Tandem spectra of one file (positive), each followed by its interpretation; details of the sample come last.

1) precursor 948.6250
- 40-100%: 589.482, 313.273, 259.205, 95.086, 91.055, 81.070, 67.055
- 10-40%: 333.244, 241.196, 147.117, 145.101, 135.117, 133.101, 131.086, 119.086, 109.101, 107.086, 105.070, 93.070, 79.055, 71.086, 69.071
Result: Small ions: 147.117 C11H15+, 145.101 C11H13+, 135.117 C10H15+, 133.101 C10H13+, 131.086 C10H11+, 119.086 C9H11+, 109.101 C8H13+, 107.086 C8H11+, 105.070 C8H9+, 95.086 C7H11+, 93.070 C7H9+, 91.055 C7H7+, 81.070 C6H9+, 79.055 C6H7+. No formula scored well. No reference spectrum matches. Collision energy 27.5.

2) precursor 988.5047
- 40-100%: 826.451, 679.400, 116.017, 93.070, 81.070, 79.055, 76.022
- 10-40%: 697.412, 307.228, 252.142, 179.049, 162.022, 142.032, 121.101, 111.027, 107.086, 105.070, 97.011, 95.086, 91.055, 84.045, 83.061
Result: Neutral losses: C6H10O5 to 826.451. Small ions: 121.101 C9H13+, 107.086 C8H11+, 105.070 C8H9+, 95.086 C7H11+, 93.070 C7H9+, 91.055 C7H7+, 84.045 C4H6NO+, 83.061 C4H7N2+, 81.070 C6H9+. No formula scored well. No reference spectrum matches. Collision energy 27.5.

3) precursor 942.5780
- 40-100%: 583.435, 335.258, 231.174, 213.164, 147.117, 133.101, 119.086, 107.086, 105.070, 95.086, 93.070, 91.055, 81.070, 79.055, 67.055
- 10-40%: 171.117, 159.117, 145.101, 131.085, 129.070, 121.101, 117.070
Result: Small ions: 171.117 C13H15+, 159.117 C12H15+, 147.117 C11H15+, 145.101 C11H13+, 133.101 C10H13+, 131.085 C10H11+, 129.070 C10H9+, 121.101 C9H13+, 119.086 C9H11+, 117.070 C9H9+, 107.086 C8H11+, 105.070 C8H9+, 95.086 C7H11+, 93.070 C7H9+, 91.055 C7H7+, 81.070 C6H9+, 79.055 C6H7+. No formula scored well. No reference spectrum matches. Collision energy 27.5.

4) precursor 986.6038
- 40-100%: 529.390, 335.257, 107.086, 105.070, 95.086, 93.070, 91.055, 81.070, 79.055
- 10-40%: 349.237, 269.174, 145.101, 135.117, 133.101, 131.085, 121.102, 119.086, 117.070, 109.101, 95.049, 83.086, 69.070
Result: Small ions: 145.101 C11H13+, 135.117 C10H15+, 133.101 C10H13+, 131.085 C10H11+, 121.102 C9H13+, 119.086 C9H11+, 117.070 C9H9+, 109.101 C8H13+, 107.086 C8H11+, 105.070 C8H9+, 95.086 C7H11+, 95.049 C6H7O+, 93.070 C7H9+, 91.055 C7H7+, 83.086 C6H11+, 81.070 C6H9+, 79.055 C6H7+, 69.070 C5H9+. No formula scored well. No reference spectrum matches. Collision energy 27.5.

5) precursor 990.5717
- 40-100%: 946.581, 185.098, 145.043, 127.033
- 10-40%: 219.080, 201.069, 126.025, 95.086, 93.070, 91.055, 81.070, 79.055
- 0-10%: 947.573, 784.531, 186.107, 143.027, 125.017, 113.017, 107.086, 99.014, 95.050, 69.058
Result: Neutral losses: CO2 to 946.581. Small ions: 107.086 C8H11+, 95.086 C7H11+, 95.050 C6H7O+, 93.070 C7H9+, 91.055 C7H7+, 81.070 C6H9+, 79.055 C6H7+. No formula scored well. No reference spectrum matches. Collision energy 27.5.

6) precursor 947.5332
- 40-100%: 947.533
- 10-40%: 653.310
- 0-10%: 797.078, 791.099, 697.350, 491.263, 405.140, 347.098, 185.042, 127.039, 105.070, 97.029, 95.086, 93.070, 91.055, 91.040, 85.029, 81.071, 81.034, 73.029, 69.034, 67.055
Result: Small ions: 127.039 C6H7O3+, 105.070 C8H9+, 97.029 C5H5O2+, 95.086 C7H11+, 93.070 C7H9+, 91.055 C7H7+. No formula scored well. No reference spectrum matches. Collision energy 27.5.

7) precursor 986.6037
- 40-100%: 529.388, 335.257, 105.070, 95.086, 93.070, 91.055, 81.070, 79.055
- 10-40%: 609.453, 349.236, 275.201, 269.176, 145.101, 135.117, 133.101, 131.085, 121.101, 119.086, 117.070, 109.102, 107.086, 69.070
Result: Small ions: 145.101 C11H13+, 135.117 C10H15+, 133.101 C10H13+, 131.085 C10H11+, 121.101 C9H13+, 119.086 C9H11+, 117.070 C9H9+, 109.102 C8H13+, 107.086 C8H11+, 105.070 C8H9+, 95.086 C7H11+, 93.070 C7H9+, 91.055 C7H7+, 81.070 C6H9+, 79.055 C6H7+, 69.070 C5H9+. No formula scored well. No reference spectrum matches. Collision energy 27.5.

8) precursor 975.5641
- 40-100%: 975.564 [precursor]
- 10-40%: 85.029 [C4H5O2+]
- 0-10%: 785.305, 756.234, 681.336 [C34H51NO13+•], 627.926, 624.845, 535.277, 519.295 [C29H43O8+], 481.025, 460.935, 387.393, 325.733, 250.008 [C6H6N2O9+•], 207.103, 97.029 [C5H5O2+], 95.086 [C7H11+], 93.070 [C7H9+], 91.054 [C7H7+], 81.070 [C6H9+], 81.034 [C5H5O+], 69.034 [C4H5O+]
Result: Best ion formula, uncertain: C48H83N2O18+. Collision energy 27.5.

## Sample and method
Species named by the depositors: Ginkgo biloba
MS platform: Q Exactive
Project: Reference metabolome of Ginkgo biloba, several tissues, redundant spectra removed
